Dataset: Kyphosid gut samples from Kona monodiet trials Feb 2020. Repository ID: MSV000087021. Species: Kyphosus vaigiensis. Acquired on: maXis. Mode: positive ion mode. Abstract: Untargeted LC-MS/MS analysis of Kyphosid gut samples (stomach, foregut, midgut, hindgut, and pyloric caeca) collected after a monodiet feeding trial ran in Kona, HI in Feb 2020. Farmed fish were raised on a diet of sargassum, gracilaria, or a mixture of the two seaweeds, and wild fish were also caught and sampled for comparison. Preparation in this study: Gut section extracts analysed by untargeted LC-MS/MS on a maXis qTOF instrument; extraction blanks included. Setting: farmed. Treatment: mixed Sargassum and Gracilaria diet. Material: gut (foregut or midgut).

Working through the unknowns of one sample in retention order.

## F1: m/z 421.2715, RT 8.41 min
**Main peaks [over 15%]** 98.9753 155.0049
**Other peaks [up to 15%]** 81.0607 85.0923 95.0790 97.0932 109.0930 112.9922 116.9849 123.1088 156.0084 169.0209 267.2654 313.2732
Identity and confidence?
Tentative composition C21H42O6P+. This scan alone may not settle the call.

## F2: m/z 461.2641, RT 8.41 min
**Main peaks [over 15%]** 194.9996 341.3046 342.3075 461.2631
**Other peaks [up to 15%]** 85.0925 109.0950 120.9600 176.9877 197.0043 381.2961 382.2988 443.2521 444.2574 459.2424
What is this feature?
Mass differences fit H2O to 443.2521, HPO3 to 381.2961. Composition C21H43NaO7P+; not identified further.

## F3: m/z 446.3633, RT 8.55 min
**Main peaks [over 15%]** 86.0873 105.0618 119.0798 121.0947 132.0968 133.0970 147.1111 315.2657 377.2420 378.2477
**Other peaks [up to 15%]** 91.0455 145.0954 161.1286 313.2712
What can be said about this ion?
Composition C28H48NO3+; not identified further. This scan alone may not settle the call. Some main peaks are unassigned, so the spectrum may be mixed.

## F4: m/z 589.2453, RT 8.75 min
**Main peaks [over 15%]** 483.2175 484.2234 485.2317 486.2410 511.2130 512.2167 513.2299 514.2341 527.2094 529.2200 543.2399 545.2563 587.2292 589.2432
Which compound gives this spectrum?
Mass differences fit CO2 to 545.2563, CH2O2 to 543.2399. Tentative composition C35H33N4O5+.
Chance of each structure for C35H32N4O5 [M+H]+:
- C=Cc1c(C)c2cc3nc(c4c5[nH]c(cc6nc(cc1[nH]2)C(C)=C6CC)c(C)c5C(=O)C4C(=O)OC)C(C=CC(=O)O)=C3C 47%
- none of these 53%

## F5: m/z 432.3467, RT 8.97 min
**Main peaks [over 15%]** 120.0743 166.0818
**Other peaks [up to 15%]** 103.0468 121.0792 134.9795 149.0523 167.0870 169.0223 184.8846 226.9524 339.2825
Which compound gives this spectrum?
Tentative composition C27H46NO3+. This scan alone may not settle the call. Some main peaks are unassigned, so the spectrum may be mixed.

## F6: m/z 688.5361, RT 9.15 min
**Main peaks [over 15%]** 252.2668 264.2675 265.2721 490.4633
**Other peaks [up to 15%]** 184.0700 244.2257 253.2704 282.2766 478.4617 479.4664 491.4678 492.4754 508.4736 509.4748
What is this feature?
Mass differences fit C6H12O6 to 508.4736. Tentatively the lipid HexCer 32:1;O3 (C38H73NO9, [M+H]+).

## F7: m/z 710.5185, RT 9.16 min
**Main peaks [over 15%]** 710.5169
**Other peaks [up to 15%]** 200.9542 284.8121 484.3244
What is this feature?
Composition C38H73NNaO9+; not identified further. Another ion of the same compound would help confirm this.

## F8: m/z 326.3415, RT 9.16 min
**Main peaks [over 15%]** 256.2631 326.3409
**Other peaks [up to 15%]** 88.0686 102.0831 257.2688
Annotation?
[M+H]+ of C21H43NO; probably amylamine-C16:0, CCCCCCCCCCCCCCCC(=O)NCCCCC or a near isomer.
Chance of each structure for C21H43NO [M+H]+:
- amylamine-C16:0, CCCCCCCCCCCCCCCC(=O)NCCCCC 23%
- N-pentan-3-ylhexadecanamide, CCCCCCCCCCCCCCCC(=O)NC(CC)CC 4%
- none of these 73%

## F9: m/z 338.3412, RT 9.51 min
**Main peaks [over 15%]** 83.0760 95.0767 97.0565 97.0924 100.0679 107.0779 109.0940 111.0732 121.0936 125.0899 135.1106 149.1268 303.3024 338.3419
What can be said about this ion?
Tentative composition C22H44NO+. This scan alone may not settle the call. Some main peaks are unassigned, so the spectrum may be mixed.

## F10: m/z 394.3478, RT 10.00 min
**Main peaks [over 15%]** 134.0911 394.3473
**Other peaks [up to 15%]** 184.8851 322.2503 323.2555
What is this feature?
Tentative composition C28H44N+.

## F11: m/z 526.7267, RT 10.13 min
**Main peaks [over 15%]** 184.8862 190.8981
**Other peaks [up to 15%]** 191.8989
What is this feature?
Likely inorganic or metal-containing ion.

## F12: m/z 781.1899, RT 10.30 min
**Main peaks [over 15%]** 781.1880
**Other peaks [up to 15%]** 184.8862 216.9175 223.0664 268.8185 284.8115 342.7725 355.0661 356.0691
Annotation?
Likely siloxane background ion. This scan alone may not settle the call.

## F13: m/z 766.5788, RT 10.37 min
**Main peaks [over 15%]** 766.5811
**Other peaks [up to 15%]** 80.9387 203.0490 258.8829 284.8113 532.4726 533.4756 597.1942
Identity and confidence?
Tentatively the lipid HexCer 36:1;O3 (C42H81NO9, [M+Na]+). Another ion of the same compound would help confirm this.

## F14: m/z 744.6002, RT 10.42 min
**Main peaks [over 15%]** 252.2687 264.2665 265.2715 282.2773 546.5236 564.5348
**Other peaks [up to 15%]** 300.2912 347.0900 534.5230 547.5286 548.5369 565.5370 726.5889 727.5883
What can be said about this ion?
Mass differences fit C6H12O6 to 564.5348. Composition C42H82NO9+; not identified further.

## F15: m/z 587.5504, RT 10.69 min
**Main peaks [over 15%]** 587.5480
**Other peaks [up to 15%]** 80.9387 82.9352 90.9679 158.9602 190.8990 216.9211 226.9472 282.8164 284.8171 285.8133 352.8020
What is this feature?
Likely inorganic or metal-containing ion.

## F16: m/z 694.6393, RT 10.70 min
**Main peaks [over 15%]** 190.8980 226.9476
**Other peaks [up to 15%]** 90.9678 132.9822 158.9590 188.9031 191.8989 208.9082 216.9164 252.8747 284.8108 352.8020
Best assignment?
Likely inorganic or metal-containing ion.

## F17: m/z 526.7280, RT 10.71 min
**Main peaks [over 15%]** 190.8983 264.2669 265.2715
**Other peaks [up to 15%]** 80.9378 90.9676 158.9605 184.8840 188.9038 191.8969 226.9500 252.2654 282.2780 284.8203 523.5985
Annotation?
Likely inorganic or metal-containing ion. This scan alone may not settle the call.

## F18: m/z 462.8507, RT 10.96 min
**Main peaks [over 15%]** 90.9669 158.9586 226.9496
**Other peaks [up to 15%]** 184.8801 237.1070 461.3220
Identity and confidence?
Likely inorganic or metal-containing ion.

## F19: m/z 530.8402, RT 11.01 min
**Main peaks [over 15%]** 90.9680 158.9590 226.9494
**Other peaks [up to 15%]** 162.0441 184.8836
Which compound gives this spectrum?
Likely inorganic or metal-containing ion.

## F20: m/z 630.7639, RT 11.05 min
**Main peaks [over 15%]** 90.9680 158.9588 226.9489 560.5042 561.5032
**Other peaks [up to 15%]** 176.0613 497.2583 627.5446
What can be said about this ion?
Likely inorganic or metal-containing ion.

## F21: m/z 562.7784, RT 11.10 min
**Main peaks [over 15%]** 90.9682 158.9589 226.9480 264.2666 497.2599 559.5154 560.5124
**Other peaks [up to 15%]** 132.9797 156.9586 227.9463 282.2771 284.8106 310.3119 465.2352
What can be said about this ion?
Likely inorganic or metal-containing ion.

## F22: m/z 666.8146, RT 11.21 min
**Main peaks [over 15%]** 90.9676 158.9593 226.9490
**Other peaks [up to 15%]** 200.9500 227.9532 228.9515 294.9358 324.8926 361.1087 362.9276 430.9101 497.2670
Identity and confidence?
Likely inorganic or metal-containing ion.

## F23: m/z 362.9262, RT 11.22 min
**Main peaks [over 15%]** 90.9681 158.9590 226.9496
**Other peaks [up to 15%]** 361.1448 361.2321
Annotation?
Likely inorganic or metal-containing ion.

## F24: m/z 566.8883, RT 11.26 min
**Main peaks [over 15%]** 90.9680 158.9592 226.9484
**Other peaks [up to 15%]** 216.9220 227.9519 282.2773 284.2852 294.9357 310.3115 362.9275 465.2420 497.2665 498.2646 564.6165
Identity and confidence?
Probably not a sample metabolite as such: salt cluster ion, C8O8F12Na5+.

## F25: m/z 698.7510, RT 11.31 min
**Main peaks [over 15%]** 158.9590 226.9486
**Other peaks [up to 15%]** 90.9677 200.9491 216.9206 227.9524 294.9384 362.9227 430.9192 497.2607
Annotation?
Likely inorganic or metal-containing ion.

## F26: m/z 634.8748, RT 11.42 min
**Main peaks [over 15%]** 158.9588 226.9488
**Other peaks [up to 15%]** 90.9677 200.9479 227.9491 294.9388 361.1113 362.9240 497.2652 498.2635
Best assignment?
Likely inorganic or metal-containing ion.

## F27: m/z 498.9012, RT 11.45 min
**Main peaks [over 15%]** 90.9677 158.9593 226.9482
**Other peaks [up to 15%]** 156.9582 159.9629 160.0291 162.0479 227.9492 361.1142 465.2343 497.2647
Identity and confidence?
Likely inorganic or metal-containing ion.

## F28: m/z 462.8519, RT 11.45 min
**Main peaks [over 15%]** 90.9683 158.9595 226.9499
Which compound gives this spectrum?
Probably not a sample metabolite as such: salt cluster ion, C4H8O10Cl2Na6K+. This scan alone may not settle the call.

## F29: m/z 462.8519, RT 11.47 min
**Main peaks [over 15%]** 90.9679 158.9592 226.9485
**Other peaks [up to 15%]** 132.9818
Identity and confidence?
Likely inorganic or metal-containing ion.
